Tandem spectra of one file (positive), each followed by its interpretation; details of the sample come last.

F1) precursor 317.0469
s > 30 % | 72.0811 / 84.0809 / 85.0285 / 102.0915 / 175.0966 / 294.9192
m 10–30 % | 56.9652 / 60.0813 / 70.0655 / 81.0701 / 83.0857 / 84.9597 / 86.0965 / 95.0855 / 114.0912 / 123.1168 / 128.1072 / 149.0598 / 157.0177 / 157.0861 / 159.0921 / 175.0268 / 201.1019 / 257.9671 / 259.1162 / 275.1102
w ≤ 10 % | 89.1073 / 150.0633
Small ions: 114.0912 C6H12NO+, 102.0915 C5H12NO+, 95.0855 C7H11+, 89.1073 C4H13N2+, 86.0965 C5H12N+, 85.0285 C4H5O2+, 84.0809 C5H10N+, 83.0857 C6H11+, 81.0701 C6H9+, 72.0811 C4H10N+, 70.0655 C4H8N+, 60.0813 C3H10N+. Commonly read as 86.0965 (leucine or isoleucine immonium), 85.0285 (the acylcarnitine marker), 84.0809 (lysine or pipecolate immonium), though other structures fit. Retention time: 2.3 min.

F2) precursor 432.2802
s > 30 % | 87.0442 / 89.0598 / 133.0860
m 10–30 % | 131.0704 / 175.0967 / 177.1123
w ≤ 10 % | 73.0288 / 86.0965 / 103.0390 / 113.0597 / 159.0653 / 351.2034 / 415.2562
Tentatively Nonaethylene glycol, OCCOCCOCCOCCOCCOCCOCCOCCOCCO (C18H38O10, [M+NH4]+). Confidence 0.61. Retention time: 2.3 min.
Chance of each structure for C18H38O10 [M+NH4]+: Nonaethylene glycol, OCCOCCOCCOCCOCCOCCOCCOCCOCCO, p=0.61; CCOC(O)COCCOCCOCCOCCOCCOCCOCCO, p=0.04; not listed, p=0.35
Assigned peaks: 87.0442 C4H7O2+; 89.0598 C4H9O2+; 103.0390 C4H7O3+; 113.0597 C6H9O2+; 131.0704 C6H11O3+; 175.0967 C8H15O4+; 177.1123 C8H17O4+

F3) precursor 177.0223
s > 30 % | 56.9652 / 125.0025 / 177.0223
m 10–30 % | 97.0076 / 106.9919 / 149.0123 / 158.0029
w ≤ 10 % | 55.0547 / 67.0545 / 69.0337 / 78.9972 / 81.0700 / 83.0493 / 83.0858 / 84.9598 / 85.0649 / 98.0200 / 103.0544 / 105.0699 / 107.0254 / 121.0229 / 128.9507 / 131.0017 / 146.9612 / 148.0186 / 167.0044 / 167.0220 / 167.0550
Likely calcium adduct ion: CaC8H9O2+. Confidence 0.59. Retention time: 2.3 min.

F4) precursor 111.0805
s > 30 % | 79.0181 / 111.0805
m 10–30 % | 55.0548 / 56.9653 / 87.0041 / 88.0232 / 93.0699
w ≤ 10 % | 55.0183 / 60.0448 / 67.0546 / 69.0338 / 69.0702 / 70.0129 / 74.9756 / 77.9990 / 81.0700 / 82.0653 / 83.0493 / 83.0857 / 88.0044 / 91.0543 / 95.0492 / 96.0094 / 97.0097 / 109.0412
Likely formula C7H10O ([M+H]+, ion C7H11O+). Retention time: 2.2 min.

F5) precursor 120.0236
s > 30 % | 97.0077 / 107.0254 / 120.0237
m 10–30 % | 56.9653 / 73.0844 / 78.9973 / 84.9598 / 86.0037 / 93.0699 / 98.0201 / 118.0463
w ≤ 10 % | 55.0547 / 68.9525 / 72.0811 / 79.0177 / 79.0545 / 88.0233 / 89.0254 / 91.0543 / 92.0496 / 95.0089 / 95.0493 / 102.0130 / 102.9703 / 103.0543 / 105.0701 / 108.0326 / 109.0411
No confident match or formula. Retention time: 2.3 min.

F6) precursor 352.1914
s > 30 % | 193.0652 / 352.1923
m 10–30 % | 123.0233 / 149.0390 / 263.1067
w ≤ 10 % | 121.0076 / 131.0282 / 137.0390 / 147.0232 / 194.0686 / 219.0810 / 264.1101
Ranked ion formulas (unconfirmed): C22H26NO3+ (74% of fragment height). Top candidate: [M+H]+ of C22H25NO3. If C22H26NO3+: fragment formulas: 263.1067 C18H15O2+, 219.0810 C16H11O+, 193.0652 C14H9O+. Retention time: 2.2 min.

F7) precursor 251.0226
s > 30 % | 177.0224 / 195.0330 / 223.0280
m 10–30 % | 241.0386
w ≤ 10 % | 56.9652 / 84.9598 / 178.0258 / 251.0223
Likely calcium adduct ion: CaC10H11O5+. Confidence 0.95. Retention time: 2.3 min.

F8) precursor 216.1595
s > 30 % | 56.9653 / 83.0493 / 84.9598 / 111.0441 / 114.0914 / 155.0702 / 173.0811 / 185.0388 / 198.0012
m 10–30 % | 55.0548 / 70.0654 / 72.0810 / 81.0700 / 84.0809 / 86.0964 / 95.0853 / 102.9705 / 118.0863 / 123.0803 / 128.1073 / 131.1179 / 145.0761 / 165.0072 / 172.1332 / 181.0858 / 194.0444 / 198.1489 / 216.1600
Likely formula C11H21NO3 ([M+H]+, ion C11H22NO3+). Retention time: 2.3 min.

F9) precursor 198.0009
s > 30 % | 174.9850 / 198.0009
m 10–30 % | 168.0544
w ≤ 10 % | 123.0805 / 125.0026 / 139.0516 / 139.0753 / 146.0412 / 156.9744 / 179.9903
Likely metal adduct ion. Confidence 0.51. Retention time: 2.3 min.

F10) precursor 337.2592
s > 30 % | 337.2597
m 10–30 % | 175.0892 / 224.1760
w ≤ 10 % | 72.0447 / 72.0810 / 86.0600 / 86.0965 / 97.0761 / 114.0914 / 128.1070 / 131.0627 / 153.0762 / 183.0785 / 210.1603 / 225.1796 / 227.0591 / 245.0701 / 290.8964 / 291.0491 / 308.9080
Ion formula probably C18H33N4O2+. Confidence 0.51. Retention time: 2.2 min.
Assigned peaks: 72.0447 C3H6NO+; 72.0810 C4H10N+; 86.0965 C5H12N+; 97.0761 C5H9N2+; 114.0914 C6H12NO+; 128.1070 C7H14NO+; 153.0762 C6H9N4O+; 210.1603 C11H20N3O+; 224.1760 C12H22N3O+; 337.2597 C18H33N4O2+ precursor

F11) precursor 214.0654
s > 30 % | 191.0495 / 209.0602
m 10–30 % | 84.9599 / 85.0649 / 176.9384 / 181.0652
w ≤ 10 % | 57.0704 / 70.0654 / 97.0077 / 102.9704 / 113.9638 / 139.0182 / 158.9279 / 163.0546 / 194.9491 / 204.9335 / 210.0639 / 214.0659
Likely calcium adduct ion: CaC10H12N3+. Confidence 0.71. Retention time: 2.2 min.

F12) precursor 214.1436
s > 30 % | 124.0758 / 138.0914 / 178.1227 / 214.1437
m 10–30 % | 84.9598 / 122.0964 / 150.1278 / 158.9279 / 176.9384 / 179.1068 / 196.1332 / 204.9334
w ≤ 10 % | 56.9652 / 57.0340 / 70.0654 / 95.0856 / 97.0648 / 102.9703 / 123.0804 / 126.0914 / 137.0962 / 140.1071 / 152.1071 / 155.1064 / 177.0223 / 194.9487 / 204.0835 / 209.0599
Likely formula C11H19NO3 ([M+H]+, ion C11H20NO3+). Confidence 0.86. Retention time: 2.3 min.
Assigned peaks: 57.0340 C3H5O+; 70.0654 C4H8N+; 95.0856 C7H11+; 97.0648 C6H9O+; 122.0964 C8H12N+ (C3H8O3 lost); 123.0804 C8H11O+ (C3H9NO2 lost); 124.0758 C7H10NO+ (C4H10O2 lost); 126.0914 C7H12NO+ (C4H8O2 lost); 137.0962 C9H13O+ (C2H7NO2 lost); 138.0914 C8H12NO+ (C3H8O2 lost); 140.1071 C8H14NO+ (C3H6O2 lost); 150.1278 C10H16N+ (CH2O2 + H2O lost); 152.1071 C9H14NO+ (C2H6O2 lost); 155.1064 C9H15O2+ (C2H5NO lost); 178.1227 C11H16NO+ (2 H2O lost); 179.1068 C11H15O2+ (H2O + NH3 lost); 196.1332 C11H18NO2+ (H2O lost); 214.1437 C11H20NO3+ precursor

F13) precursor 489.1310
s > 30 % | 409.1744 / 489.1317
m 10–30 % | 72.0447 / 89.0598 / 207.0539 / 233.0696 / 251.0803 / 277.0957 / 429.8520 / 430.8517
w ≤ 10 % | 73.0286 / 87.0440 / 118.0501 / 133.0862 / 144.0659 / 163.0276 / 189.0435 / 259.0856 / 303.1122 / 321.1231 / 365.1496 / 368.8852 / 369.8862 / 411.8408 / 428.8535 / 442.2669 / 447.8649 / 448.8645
Precursor loses SO3 to 409.1744. Small ions: 144.0659 C6H10NO3+, 118.0501 C4H8NO3+, 89.0598 C4H9O2+, 87.0440 C4H7O2+, 72.0447 C3H6NO+. Commonly read as 89.0598 (polyethylene glycol unit), though other structures fit. Retention time: 2.2 min.

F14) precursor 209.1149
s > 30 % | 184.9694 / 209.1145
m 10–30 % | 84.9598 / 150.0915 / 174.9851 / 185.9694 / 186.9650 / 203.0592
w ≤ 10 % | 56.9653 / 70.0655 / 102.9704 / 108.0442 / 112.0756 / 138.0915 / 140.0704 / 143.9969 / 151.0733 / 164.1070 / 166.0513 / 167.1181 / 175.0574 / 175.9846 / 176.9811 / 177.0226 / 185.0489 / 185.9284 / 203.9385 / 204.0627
Small ions: 167.1181 C9H15N2O+, 164.1070 C10H14NO+, 150.0915 C9H12NO+, 138.0915 C8H12NO+, 70.0655 C4H8N+. Retention time: 2.3 min.

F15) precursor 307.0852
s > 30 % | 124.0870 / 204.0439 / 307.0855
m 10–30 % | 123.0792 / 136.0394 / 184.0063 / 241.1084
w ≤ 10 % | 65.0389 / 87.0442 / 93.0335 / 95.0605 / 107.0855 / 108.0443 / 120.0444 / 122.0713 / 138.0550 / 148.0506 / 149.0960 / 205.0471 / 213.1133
Likely Cc1cc(C)nc(NS(=O)(=O)c2ccc(NC=O)cc2)n1 (C13H14N4O3S, [M+H]+). Class: Benzene and substituted derivatives. Confidence 0.73. Retention time: 2.3 min.
Chance of each structure for C13H14N4O3S [M+H]+: Cc1cc(C)nc(NS(=O)(=O)c2ccc(NC=O)cc2)n1, p=0.73; not listed, p=0.27
Assigned peaks: 65.0389 C5H5+; 87.0442 C4H7O2+; 93.0335 C6H5O+; 107.0855 C8H11+; 108.0443 C6H6NO+; 120.0444 C7H6NO+ (piece *c1ccc(NC=O)cc1); 122.0713 C6H8N3+ (piece *Nc1nc(C)cc(C)n1); 123.0792 C6H9N3+•; 124.0870 C6H10N3+ (piece *Nc1nc(C)cc(C)n1); 136.0394 C7H6NO2+; 138.0550 C7H8NO2+; 148.0506 C7H6N3O+; 184.0063 C7H6NO3S+ (piece *S(=O)(=O)c1ccc(NC=O)cc1); 204.0439 C6H10N3O3S+; 241.1084 C13H13N4O+ (H2O2S lost); 307.0855 C13H15N4O3S+ precursor

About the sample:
Source: Homo sapiens
MS platform: Q Exactive
Study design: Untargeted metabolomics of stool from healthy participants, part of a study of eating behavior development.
Clinical group: healthy
Material: stool
Extract: ethanol-water (9:1)
Method: C18 RP-UHPLC, Q Exactive, positive mode
Title: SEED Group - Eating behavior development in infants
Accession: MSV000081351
